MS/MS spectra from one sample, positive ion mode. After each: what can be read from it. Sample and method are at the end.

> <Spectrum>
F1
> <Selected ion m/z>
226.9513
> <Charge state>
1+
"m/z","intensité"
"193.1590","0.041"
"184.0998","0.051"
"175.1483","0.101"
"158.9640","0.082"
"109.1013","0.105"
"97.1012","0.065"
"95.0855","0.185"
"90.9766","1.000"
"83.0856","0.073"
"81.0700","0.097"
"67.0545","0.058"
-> Reads as salt cluster ion (C3HO4F3Na3+). Retention 7.4 min.

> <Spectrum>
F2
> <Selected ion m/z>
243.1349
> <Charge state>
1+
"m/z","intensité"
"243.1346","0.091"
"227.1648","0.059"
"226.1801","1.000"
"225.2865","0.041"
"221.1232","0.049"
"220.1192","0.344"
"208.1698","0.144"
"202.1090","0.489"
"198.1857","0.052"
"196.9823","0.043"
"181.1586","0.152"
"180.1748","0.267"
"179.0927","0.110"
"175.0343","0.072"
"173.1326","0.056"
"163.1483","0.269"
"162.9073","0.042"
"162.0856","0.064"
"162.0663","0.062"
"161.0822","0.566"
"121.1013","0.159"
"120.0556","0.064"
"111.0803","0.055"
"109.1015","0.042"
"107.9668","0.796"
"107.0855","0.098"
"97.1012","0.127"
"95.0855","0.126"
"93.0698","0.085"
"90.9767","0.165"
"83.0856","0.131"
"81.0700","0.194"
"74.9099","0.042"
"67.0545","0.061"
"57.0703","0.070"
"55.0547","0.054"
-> The ion is C12H15N6+. Another ion of the same compound would help confirm this. Much of the strong signal is not assigned to this ion. Retention 7.5 min.

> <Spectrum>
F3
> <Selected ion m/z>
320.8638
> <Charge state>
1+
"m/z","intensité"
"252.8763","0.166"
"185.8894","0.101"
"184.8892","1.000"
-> Likely inorganic or metal-containing ion. Retention 7.3 min.

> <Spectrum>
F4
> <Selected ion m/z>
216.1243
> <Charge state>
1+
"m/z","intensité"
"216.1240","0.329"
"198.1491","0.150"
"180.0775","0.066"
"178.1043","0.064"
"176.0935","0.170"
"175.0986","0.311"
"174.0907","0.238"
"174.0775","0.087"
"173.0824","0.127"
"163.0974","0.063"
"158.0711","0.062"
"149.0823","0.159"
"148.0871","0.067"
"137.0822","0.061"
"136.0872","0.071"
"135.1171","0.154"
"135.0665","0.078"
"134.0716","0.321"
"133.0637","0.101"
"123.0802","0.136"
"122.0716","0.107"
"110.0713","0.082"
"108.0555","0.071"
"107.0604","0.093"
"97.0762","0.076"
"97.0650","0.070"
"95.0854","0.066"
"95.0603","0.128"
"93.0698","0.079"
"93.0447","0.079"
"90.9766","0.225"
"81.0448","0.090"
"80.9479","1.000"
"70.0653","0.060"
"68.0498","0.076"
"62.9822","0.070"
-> Tentative composition C11H14N5+. The call may need more than this one scan. Retention 7.4 min.

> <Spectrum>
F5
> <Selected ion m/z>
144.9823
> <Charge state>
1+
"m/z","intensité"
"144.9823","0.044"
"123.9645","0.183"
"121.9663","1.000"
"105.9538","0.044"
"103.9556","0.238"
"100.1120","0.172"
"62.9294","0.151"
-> Likely inorganic or metal-containing ion. Retention 7.2 min.

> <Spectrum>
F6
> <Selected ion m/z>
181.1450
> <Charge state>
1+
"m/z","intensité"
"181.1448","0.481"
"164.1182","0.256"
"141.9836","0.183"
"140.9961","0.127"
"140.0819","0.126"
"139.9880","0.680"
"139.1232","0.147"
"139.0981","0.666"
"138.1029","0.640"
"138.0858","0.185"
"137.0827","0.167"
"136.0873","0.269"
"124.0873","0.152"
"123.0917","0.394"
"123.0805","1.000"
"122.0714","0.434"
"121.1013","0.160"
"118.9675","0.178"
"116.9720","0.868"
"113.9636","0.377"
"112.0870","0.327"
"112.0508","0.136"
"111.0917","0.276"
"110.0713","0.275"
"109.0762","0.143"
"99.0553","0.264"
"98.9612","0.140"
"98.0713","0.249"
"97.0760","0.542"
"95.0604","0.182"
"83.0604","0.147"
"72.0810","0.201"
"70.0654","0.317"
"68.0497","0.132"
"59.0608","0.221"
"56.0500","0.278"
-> Tentative composition C9H17N4+. A better scan would help confirm this. Retention 7.3 min.
Fragment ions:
- 181.1448: precursor
- 164.1182: C9H14N3+ loss of NH3
- 139.1232: C8H15N2+ loss of CH2N2
- 139.0981: C6H11N4+ loss of C3H6
- 138.1029: C7H12N3+ loss of C2H5N
- 137.0827: C6H9N4+ loss of C3H8
- 136.0873: C7H10N3+ loss of C2H7N
- 124.0873: C6H10N3+ loss of C3H7N
- 123.0917: C7H11N2+ loss of C2H6N2
- 122.0714: C6H8N3+ loss of C3H9N
- 112.0870: C5H10N3+ loss of C4H7N
- 111.0917: C6H11N2+ loss of C3H6N2
- 110.0713: C5H8N3+ loss of C4H9N
- 109.0762: C6H9N2+ loss of C3H8N2
- 98.0713: C4H8N3+ loss of C5H9N
- 97.0760: C5H9N2+ loss of C4H8N2
- 95.0604: C5H7N2+ loss of C4H10N2
- 83.0604: C4H7N2+ loss of C5H10N2
- 72.0810: C4H10N+
- 70.0654: C4H8N+
- 68.0497: C4H6N+
- 59.0608: C2H7N2+
- 56.0500: C3H6N+

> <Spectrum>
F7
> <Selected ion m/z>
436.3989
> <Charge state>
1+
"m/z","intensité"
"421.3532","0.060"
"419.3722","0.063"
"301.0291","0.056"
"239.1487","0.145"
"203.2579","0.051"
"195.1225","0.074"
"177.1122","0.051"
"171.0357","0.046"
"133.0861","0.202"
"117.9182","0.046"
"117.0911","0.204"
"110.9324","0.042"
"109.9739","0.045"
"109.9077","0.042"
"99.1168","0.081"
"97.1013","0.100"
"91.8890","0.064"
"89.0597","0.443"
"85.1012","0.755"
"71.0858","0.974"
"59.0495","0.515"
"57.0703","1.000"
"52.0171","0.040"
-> [M+NH4]+ of C24H50O5; a weak lead is CCCCCCCCCCCCOCC(C)OCC(C)OCC(C)OCC(C)O or something close to it. Class: Organooxygen compounds. Retention 7.3 min.
Possible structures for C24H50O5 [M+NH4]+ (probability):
- CCCCCCCCCCCCOCC(C)OCC(C)OCC(C)OCC(C)O (55%)
- 2-[2-[2-(2-dodecoxypropoxy)propoxy]propoxy]propan-1-ol, CCCCCCCCCCCCOC(C)COC(C)COC(C)COC(C)CO (21%)
- none of these (24%)
Fragment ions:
- 419.3722: C24H51O5+ loss of NH3
- 195.1225: C8H19O5+
- 117.0911: C6H13O2+
- 99.1168: C7H15+
- 97.1013: C7H13+
- 85.1012: C6H13+
- 71.0858: C5H11+
- 59.0495: C3H7O+
- 57.0703: C4H9+

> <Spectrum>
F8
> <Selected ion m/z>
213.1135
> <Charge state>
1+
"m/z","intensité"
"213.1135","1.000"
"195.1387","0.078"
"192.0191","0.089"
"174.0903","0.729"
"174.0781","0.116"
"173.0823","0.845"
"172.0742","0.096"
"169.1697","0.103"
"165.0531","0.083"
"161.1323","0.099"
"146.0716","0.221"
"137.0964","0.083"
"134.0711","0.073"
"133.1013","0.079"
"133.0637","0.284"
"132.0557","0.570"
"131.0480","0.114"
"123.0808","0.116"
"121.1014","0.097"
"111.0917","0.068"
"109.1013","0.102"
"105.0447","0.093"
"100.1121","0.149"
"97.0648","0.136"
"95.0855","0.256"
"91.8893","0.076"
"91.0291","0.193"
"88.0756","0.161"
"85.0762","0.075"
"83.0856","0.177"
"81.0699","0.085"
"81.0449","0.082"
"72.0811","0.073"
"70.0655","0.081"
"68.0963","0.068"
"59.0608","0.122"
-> Tentative composition C12H13N4+. Retention 7.5 min.
Fragment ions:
- 213.1135: precursor
- 174.0903: C9H10N4+•
- 173.0823: C9H9N4+ loss of C3H4
- 172.0742: C9H8N4+•
- 146.0716: C8H8N3+ loss of C4H5N
- 134.0711: C7H8N3+ loss of C5H5N
- 133.0637: C7H7N3+•
- 132.0557: C7H6N3+ loss of C5H7N
- 131.0480: C7H5N3+•
- 105.0447: C6H5N2+
- 91.0291: C5H3N2+
- 85.0762: C4H9N2+
- 81.0699: C6H9+
- 81.0449: C4H5N2+
- 70.0655: C4H8N+
- 59.0608: C2H7N2+

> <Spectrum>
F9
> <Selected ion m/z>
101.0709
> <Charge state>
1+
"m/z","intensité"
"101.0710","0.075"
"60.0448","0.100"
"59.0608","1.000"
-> Ion C4H9N2O+, likely [M+H]+ of C4H8N2O; structure open. Retention 7.4 min.
Possible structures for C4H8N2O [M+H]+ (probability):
- N-(1-aminoethylidene)acetamide, CC(=O)N=C(C)N (20%)
- N-(methyliminomethyl)acetamide, CN=CNC(C)=O (5%)
- none of these (75%)
Fragment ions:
- 101.0710: precursor
- 60.0448: C2H6NO+ loss of C2H3N
- 59.0608: C2H7N2+ loss of C2H2O

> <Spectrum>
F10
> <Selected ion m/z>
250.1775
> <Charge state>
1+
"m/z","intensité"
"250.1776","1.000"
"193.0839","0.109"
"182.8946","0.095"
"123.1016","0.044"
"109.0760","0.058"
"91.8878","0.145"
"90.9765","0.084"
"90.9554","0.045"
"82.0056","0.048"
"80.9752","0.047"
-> The ion is C13H25NNaO2+. Another ion of the same compound would help confirm this. Retention 7.4 min.

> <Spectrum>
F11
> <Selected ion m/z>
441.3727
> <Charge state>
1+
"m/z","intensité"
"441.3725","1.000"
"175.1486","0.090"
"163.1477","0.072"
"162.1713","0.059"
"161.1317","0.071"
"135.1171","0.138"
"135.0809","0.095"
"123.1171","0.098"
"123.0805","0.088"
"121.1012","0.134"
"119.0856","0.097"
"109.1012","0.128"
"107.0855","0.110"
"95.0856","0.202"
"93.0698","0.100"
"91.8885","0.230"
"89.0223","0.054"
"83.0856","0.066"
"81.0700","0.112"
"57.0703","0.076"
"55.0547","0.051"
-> The ion is C30H49O2+. Retention 7.4 min.
Possible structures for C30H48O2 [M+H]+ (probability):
- Canophyllal, CC1C(=O)CCC2C1(C)CCC1C2(C)CCC2(C)C3CC(C)(C)CCC3(C=O)CCC12C (25%)
- 11-oxo-alpha-amyrin, CC1CCC2(C)CCC3(C)C(=CC(=O)C4C5(C)CCC(O)C(C)(C)C5CCC43C)C2C1C (8%)
- CC1C(=O)CCC2C3(C)CCC4(C)C5CC(C)(C)CCC5(C)CCC4(C)C3CCC12C=O (5%)
- CC1(C)CCC2(C)CCC3(C)C(C(=O)C=C4C5(C)CCC(O)C(C)(C)C5CCC43C)C2C1 (3%)
- friedelane-3,7-dione, CC1C(=O)CCC2C1(C)CC(=O)C1C2(C)CCC2(C)C3CC(C)(C)CCC3(C)CCC12C (3%)
- none of these (56%)
Fragment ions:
- 441.3725: precursor
- 175.1486: C13H19+
- 163.1477: C12H19+
- 161.1317: C12H17+
- 135.1171: C10H15+
- 135.0809: C9H11O+
- 123.1171: C9H15+
- 123.0805: C8H11O+
- 121.1012: C9H13+
- 119.0856: C9H11+
- 109.1012: C8H13+
- 107.0855: C8H11+
- 95.0856: C7H11+
- 93.0698: C7H9+
- 83.0856: C6H11+
- 81.0700: C6H9+
- 57.0703: C4H9+
- 55.0547: C4H7+

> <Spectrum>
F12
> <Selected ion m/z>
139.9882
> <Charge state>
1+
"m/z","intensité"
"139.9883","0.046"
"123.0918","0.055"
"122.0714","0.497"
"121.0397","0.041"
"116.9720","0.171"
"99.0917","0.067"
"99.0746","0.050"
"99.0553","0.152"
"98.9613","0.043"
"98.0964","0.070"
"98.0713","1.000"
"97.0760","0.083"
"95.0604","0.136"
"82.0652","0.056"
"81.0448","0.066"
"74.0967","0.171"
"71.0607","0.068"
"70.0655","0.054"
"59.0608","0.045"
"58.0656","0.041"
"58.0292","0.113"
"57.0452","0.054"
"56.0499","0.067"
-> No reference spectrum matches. No confident formula. Retention 7.2 min.

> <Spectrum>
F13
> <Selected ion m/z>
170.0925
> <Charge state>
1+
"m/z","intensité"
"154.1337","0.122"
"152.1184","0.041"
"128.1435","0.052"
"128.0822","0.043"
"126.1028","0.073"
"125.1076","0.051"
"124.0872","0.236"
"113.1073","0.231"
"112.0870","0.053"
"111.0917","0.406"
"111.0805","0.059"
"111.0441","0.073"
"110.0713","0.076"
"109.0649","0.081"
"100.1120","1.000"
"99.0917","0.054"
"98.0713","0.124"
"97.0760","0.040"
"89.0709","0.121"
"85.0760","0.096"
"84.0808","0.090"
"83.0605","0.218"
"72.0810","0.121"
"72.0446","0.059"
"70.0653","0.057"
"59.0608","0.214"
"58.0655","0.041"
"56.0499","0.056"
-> Ion C7H12N3O2+, likely [M+H]+ of C7H11N3O2; structure open. Retention 7.4 min.
Possible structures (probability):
- 1-Methyl-L-histidine, Cn1cnc(CC(N)C(=O)O)c1 as [M+H]+ (6%)
- 3-methylhistidine, C[n+]1c[nH]cc1CC(N)C(=O)O as [M+H]+ (6%)
- 2-(1H-imidazol-5-ylmethylamino)propanoic acid, CC(NCc1cnc[nH]1)C(=O)O as [M+H]+ (4%)
- none of these (84%)
Fragment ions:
- 128.0822: C5H10N3O+ loss of C2H2O
- 126.1028: C6H12N3+ loss of CO2
- 124.0872: C6H10N3+ loss of CH2O2
- 112.0870: C5H10N3+ loss of C2H2O2
- 111.0917: C6H11N2+ loss of CHNO2
- 111.0441: C6H7O2+ loss of CH5N3
- 110.0713: C5H8N3+ loss of C2H4O2
- 99.0917: C5H11N2+ loss of C2HNO2
- 98.0713: C4H8N3+ loss of C3H4O2
- 97.0760: C5H9N2+ loss of C2H3NO2
- 89.0709: C3H9N2O+ loss of C4H3NO
- 85.0760: C4H9N2+ loss of C3H3NO2
- 84.0808: C5H10N+ loss of C2H2N2O2
- 83.0605: C4H7N2+ loss of C3H5NO2
- 72.0810: C4H10N+ loss of C3H2N2O2
- 72.0446: C3H6NO+ loss of C4H6N2O
- 70.0653: C4H8N+
- 59.0608: C2H7N2+
- 58.0655: C3H8N+
- 56.0499: C3H6N+

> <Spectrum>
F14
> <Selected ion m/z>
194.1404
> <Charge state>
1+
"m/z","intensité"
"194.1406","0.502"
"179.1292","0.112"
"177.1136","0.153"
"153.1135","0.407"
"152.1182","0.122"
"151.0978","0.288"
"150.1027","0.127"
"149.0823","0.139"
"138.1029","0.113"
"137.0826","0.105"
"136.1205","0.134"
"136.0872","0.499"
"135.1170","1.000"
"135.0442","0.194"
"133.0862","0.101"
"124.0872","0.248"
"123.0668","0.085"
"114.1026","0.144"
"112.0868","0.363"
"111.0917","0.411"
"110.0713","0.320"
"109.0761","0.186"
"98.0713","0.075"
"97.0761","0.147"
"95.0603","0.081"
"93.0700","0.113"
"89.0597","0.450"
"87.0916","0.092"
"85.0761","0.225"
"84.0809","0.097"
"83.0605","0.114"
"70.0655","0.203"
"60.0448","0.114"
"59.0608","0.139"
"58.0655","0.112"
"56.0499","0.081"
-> The ion is C9H16N5+. A better scan would help confirm this. Retention 7.3 min.
Fragment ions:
- 194.1406: precursor
- 153.1135: C7H13N4+ loss of C2H3N
- 152.1182: C8H14N3+ loss of CH2N2
- 151.0978: C7H11N4+ loss of C2H5N
- 150.1027: C8H12N3+ loss of CH4N2
- 149.0823: C7H9N4+ loss of C2H7N
- 138.1029: C7H12N3+ loss of C2H4N2
- 137.0826: C6H9N4+ loss of C3H7N
- 136.0872: C7H10N3+ loss of C2H6N2
- 124.0872: C6H10N3+ loss of C3H6N2
- 123.0668: C5H7N4+ loss of C4H9N
- 114.1026: C5H12N3+ loss of C4H4N2
- 112.0868: C5H10N3+ loss of C4H6N2
- 111.0917: C6H11N2+ loss of C3H5N3
- 110.0713: C5H8N3+ loss of C4H8N2
- 109.0761: C6H9N2+ loss of C3H7N3
- 98.0713: C4H8N3+ loss of C5H8N2
- 97.0761: C5H9N2+ loss of C4H7N3
- 95.0603: C5H7N2+ loss of C4H9N3
- 87.0916: C4H11N2+
- 85.0761: C4H9N2+
- 84.0809: C5H10N+
- 83.0605: C4H7N2+
- 70.0655: C4H8N+
- 59.0608: C2H7N2+
- 58.0655: C3H8N+
- 56.0499: C3H6N+

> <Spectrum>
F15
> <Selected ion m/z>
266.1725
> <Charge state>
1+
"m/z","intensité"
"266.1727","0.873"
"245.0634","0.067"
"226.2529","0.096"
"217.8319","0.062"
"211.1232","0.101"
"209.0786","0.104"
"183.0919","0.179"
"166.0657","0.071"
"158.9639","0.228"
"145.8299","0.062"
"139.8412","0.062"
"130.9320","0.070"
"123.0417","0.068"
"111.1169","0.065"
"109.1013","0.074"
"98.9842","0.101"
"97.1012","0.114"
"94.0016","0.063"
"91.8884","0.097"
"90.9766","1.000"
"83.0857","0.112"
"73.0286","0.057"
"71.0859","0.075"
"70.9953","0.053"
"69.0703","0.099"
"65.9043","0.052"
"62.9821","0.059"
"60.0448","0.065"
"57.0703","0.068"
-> The ion is C13H25NNaO3+. Another ion of the same compound would help confirm this. Much of the strong signal is not assigned to this ion. Retention 7.3 min.

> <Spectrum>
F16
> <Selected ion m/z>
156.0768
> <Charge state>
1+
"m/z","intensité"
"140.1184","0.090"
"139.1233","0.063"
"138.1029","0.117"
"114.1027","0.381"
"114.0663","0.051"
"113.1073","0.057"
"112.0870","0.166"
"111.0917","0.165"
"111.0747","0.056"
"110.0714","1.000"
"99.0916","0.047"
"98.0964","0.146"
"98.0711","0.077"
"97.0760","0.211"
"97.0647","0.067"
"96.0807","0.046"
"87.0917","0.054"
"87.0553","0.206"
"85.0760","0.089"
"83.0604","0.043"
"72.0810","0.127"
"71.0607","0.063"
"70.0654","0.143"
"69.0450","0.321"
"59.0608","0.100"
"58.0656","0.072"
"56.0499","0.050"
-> Tentatively histidine, NC(Cc1c[nH]cn1)C(=O)O (C6H9N3O2, [M+H]+). Retention 7.5 min.
Possible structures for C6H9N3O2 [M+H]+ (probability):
- histidine, NC(Cc1c[nH]cn1)C(=O)O (63%)
- none of these (37%)
Fragment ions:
- 114.0663: C4H8N3O+ loss of C2H2O
- 112.0870: C5H10N3+ loss of CO2
- 110.0714: C5H8N3+ loss of CH2O2
- 98.0711: C4H8N3+ loss of C2H2O2
- 97.0760: C5H9N2+ loss of CHNO2
- 87.0553: C3H7N2O+ loss of C3H3NO
- 85.0760: C4H9N2+ loss of C2HNO2
- 83.0604: C4H7N2+ loss of C2H3NO2
- 72.0810: C4H10N+ loss of C2N2O2
- 71.0607: C3H7N2+ loss of C3H3NO2
- 70.0654: C4H8N+ loss of C2H2N2O2
- 69.0450: C3H5N2+ loss of C3H5NO2
- 59.0608: C2H7N2+ loss of C4H3NO2
- 58.0656: C3H8N+ loss of C3H2N2O2
- 56.0499: C3H6N+

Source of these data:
Organism: Homo sapiens
Instrument: Q Exactive
Study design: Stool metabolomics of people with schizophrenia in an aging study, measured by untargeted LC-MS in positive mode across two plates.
Clinical group: schizophrenia
Material: stool
Method: positive mode, Q Exactive
Dataset: Schizophrenia and aging study
Tags: Metabolomics, Stool, LC/MS
